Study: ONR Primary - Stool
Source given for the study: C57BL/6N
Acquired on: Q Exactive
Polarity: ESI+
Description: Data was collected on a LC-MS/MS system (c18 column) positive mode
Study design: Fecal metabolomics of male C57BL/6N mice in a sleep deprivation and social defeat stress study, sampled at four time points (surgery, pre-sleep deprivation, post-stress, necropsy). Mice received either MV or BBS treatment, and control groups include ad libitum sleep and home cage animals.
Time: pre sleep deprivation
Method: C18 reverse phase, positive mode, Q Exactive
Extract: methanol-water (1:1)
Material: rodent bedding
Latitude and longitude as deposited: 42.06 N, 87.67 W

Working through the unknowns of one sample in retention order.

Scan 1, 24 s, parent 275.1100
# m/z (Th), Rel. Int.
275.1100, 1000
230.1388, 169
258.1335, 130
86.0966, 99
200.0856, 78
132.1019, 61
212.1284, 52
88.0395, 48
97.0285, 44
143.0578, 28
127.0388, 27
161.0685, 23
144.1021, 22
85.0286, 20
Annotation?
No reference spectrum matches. No confident formula. By mass alone: 144.1021 C7H14NO2+, 132.1019 C6H14NO2+, 97.0285 C5H5O2+, 88.0395 C3H6NO2+, 86.0966 C5H12N+, 85.0286 C4H5O2+. Possible markers: 86.0966 (leucine or isoleucine immonium).

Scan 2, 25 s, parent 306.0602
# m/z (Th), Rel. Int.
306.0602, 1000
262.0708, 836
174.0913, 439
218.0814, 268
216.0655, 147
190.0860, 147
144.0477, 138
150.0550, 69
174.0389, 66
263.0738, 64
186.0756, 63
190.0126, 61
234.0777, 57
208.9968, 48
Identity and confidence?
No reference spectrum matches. Tentative formulas, best first: C14H12NO7+ (76% of fragment height). Top candidate: [M+H]+ of C14H11NO7. Under C14H12NO7+: peaks explained: 262.0708 C13H12NO5+, 218.0814 C12H12NO3+, 216.0655 C12H10NO3+, 190.0860 C11H12NO2+, 174.0913 C11H12NO+, 174.0389 C6H8NO5+, 150.0550 C8H8NO2+. Neutral losses: CO2 to 262.0708.

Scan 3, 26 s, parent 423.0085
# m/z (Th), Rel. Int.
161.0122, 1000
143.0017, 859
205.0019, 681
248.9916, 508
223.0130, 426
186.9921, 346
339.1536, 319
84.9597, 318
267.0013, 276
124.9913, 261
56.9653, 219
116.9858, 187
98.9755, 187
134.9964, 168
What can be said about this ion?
Likely metal adduct ion. Estimated probability 0.62.

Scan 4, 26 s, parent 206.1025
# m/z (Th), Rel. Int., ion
206.1032, 1000, precursor
174.0774, 406, 
160.0757, 343, 
188.0920, 320, C8H14NO4+ (loss of H2O)
160.0606, 260, C6H10NO4+ (loss of C2H6O)
86.0601, 222, C4H8NO+ (loss of C4H8O4)
71.0495, 216, C4H7O+ (loss of C4H9NO4)
108.0444, 199, C6H6NO+ (loss of C2H10O4)
74.0603, 189, C3H8NO+ (loss of C5H8O4)
90.0549, 168, C3H8NO2+ (loss of C5H8O3)
128.0229, 166, 
162.0544, 140, 
170.0818, 136, C8H12NO3+ (loss of 2 H2O)
162.1023, 136, 
Identity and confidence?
The ion is C8H16NO5+. A better scan would help confirm this. Estimated probability 0.94.
Possible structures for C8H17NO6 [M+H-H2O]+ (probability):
- 8% O=CC(NCCO)C(O)C(O)C(O)CO (in silico)
- 5% 3-(2-hydroxyethylamino)-6-(hydroxymethyl)oxane-2,4,5-triol, OCCNC1C(O)OC(CO)C(O)C1O
- 87% not listed

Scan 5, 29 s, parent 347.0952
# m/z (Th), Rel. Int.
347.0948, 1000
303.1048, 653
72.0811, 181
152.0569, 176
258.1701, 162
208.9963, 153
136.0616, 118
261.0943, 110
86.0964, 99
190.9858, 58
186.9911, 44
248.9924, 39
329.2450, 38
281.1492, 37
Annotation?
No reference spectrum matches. No confident formula. Neutral losses: CO2 to 303.1048, C3H2O3 to 261.0943. By mass alone: 136.0616 C5H6N5+, 86.0964 C5H12N+, 72.0811 C4H10N+. Possible markers: 136.0616 (protonated adenine), 86.0964 (leucine or isoleucine immonium).

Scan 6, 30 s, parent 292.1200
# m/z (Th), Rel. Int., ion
292.1176, 1000, precursor
97.0286, 667, C5H5O2+ (loss of C10H13NO3)
112.0392, 358, C5H6NO2+ (loss of C10H12O3)
246.1141, 341, 
143.0575, 336, 
130.0505, 296, C5H8NO3+ (loss of C10H10O2)
204.1025, 239, C12H14NO2+ (loss of C3H4O3)
120.0812, 207, C8H10N+ (loss of C7H8O5)
91.0546, 178, C7H7+
198.0912, 176, C13H12NO+ (loss of C2H6O4)
244.0976, 173, C14H14NO3+ (loss of CH4O2)
130.0653, 84, C9H8N+ (loss of C6H10O5)
102.0549, 63, C4H8NO2+ (loss of C11H10O3)
84.0446, 59, C4H6NO+
Identity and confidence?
Ion formula probably C15H18NO5+. Estimated probability 0.72.

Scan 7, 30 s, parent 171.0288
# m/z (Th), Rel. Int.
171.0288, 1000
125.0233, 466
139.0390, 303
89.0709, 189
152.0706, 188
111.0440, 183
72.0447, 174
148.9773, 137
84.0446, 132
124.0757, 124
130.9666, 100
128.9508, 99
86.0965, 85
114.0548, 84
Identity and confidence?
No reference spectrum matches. No confident formula. Neutral losses: CH2O2 to 125.0233. By mass alone: 139.0390 C7H7O3+, 125.0233 C6H5O3+, 111.0440 C6H7O2+.

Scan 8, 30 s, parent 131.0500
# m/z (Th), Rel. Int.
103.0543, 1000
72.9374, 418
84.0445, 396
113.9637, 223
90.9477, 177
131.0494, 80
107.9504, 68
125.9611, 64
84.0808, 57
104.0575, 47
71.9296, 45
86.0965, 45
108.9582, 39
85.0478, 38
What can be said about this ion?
Ion C9H7O+, likely [M+H]+ of C9H6O; structure open. Some main peaks are unassigned, so the spectrum may be mixed.

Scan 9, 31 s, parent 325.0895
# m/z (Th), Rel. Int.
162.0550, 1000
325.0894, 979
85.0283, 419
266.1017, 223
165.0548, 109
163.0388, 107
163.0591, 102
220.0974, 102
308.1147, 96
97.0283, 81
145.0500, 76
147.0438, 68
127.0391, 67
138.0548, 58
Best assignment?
Ion formula probably C13H18NaO8+. Another ion of the same compound would help confirm this.

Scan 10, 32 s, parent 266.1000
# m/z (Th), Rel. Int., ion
266.1018, 1000, precursor
248.0910, 319, C13H14NO4+ (loss of H2O)
248.1132, 263, 
220.0973, 143, C12H14NO3+ (loss of CH2O2)
230.1023, 71, 
98.0600, 70, C5H8NO+ (loss of C8H8O4)
114.0552, 66, C5H8NO2+ (loss of C8H8O3)
150.0552, 65, C8H8NO2+ (loss of C5H8O3)
202.0860, 42, C12H12NO2+ (loss of CH2O2 + H2O)
87.0442, 41, C4H7O2+ (loss of C9H9NO3)
121.0285, 37, C7H5O2+ (loss of C6H11NO3)
116.0705, 36, C5H10NO2+ (loss of C8H6O3)
194.0813, 34, C10H12NO3+ (loss of C3H4O2)
86.0600, 34, C4H8NO+ (loss of C9H8O4)
What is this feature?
Ion C13H16NO5+, likely [M+H]+ of C13H15NO5; structure open. Estimated probability 0.72.

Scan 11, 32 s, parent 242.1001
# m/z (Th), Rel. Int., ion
242.1000, 1000, precursor
224.0902, 118, C9H15NNaO4+ (loss of H2O)
112.0368, 85, C3H7NNaO2+ (loss of C6H10O3)
153.0522, 63, C6H10NaO3+ (loss of C3H7NO2)
84.0446, 28, C4H6NO+ (loss of C5H11NaO4)
70.0655, 25, C4H8N+ (loss of C5H9NaO5)
192.0651, 24, 
124.0392, 15, C6H6NO2+ (loss of C3H11NaO3)
83.0606, 12, 
142.0506, 11, C6H8NO3+ (loss of C3H9NaO2)
150.0545, 11, C8H8NO2+ (loss of CH9NaO3)
196.0599, 11, 
164.0714, 9, C9H10NO2+ (loss of H7NaO3)
156.0653, 9, C7H10NO3+ (loss of C2H7NaO2)
Best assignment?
[M+Na]+ of C9H17NO5, probably pantothenic acid, CC(C)(CO)C(O)C(=O)NCCC(=O)O. Estimated probability 0.80.
Possible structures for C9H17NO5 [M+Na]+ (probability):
- 80% pantothenic acid, CC(C)(CO)C(O)C(=O)NCCC(=O)O
- 20% not listed

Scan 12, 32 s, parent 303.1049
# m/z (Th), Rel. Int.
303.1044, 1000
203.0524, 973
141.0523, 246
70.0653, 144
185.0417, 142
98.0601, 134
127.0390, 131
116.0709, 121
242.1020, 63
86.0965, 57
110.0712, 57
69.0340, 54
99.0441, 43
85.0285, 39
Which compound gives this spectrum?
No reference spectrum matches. No confident formula. Neutral losses: C6H10O5 to 141.0523. By mass alone: 127.0390 C6H7O3+, 116.0709 C5H10NO2+, 110.0712 C5H8N3+, 98.0601 C5H8NO+, 86.0965 C5H12N+, 70.0653 C4H8N+, 69.0340 C4H5O+.

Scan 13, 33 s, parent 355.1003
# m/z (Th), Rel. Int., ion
355.1001, 1000, precursor
192.0393, 256, C8H9NaO4+•
193.0470, 138, C8H10NaO4+ (loss of C6H10O5)
185.0420, 51, C6H10NaO5+ (loss of C8H10O4)
324.0823, 51, C13H17NaO8+•
205.0477, 32, C9H10NaO4+ (loss of C5H10O5)
177.0166, 22, C7H6NaO4+ (loss of C7H14O5)
325.0887, 18, C13H18NaO8+ (loss of CH2O)
266.0752, 11, 
Best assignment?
[M+Na]+ of C14H20O9; a weak lead is Leonuriside A, COc1cc(O)cc(OC)c1OC1OC(CO)C(O)C(O)C1O or something close to it. Likely class: Organooxygen compounds. Estimated probability 0.52.
Possible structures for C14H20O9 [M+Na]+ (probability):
- 32% Leonuriside A, COc1cc(O)cc(OC)c1OC1OC(CO)C(O)C(O)C1O
- 16% Koaburaside, COc1cc(OC2OC(CO)C(O)C(O)C2O)cc(OC)c1O
- 52% not listed

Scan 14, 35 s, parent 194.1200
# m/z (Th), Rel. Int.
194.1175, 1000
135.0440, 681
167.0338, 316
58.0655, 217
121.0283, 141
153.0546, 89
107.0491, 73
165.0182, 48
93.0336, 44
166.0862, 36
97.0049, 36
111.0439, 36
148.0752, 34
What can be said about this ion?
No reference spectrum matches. No confident formula. By mass alone: 58.0655 C3H8N+.

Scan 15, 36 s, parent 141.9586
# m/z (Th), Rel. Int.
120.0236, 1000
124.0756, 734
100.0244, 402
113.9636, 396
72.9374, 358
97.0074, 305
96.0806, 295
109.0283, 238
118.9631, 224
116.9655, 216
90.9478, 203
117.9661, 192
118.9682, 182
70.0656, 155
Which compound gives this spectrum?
Reads as iron adduct ion (FeC3H4NO2+). A better scan would help confirm this. Estimated probability 0.95.
